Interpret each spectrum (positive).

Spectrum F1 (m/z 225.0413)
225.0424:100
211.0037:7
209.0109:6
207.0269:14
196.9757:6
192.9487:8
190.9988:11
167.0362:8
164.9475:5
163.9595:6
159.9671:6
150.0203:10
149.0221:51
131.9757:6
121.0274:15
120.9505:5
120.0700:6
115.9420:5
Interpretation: Ranked ion formulas (unconfirmed): C10H10ClN2O2+, score 0.76. The first would be C10H9ClN2O2 as [M+H]+. If C10H10ClN2O2+: assigned ions: 209.0109 C9H6ClN2O2+, 190.9988 C9H4ClN2O+, 167.0362 C8H8ClN2+, 121.0274 C7H5O2+. Retention time: 13.4 min.

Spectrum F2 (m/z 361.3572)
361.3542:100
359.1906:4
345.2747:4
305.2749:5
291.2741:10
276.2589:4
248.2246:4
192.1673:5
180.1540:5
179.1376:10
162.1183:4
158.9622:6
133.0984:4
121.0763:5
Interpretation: Ion formula probably C24H45N2+. This scan alone may not settle the call. Retention time: 9.3 min.

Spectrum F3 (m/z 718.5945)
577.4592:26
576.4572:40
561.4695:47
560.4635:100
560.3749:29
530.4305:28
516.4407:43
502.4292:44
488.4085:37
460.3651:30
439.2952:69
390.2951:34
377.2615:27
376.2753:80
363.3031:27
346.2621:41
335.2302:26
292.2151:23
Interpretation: Ion formula probably C44H80NO6+. Estimated probability 0.56. Retention time: 10.1 min.
Annotated peaks: 576.4572 C35H62NO5+; 560.4635 C35H62NO4+; 516.4407 C33H58NO3+; 502.4292 C32H56NO3+; 488.4085 C31H54NO3+; 460.3651 C25H50NO6+; 363.3031 C27H39+

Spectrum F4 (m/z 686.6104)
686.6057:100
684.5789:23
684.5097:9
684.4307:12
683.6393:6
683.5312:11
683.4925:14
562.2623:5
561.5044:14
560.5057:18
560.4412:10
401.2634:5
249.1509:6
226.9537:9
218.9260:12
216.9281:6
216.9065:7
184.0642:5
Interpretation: Reads as inorganic or metal-containing ion. This scan alone may not settle the call. Estimated probability 0.74. Retention time: 9.5 min.

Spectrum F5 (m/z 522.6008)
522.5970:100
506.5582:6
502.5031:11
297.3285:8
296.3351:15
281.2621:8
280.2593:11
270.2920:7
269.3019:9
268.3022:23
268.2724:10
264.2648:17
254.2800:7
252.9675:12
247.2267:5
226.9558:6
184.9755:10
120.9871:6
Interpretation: Ion formula probably C36H76N+. This scan alone may not settle the call. Retention time: 11.8 min.

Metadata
Source given for the study: animalia
Instrument: maXis
Preparation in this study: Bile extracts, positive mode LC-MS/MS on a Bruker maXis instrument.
Material: bile
Method: positive mode LC-MS/MS, maXis
Title: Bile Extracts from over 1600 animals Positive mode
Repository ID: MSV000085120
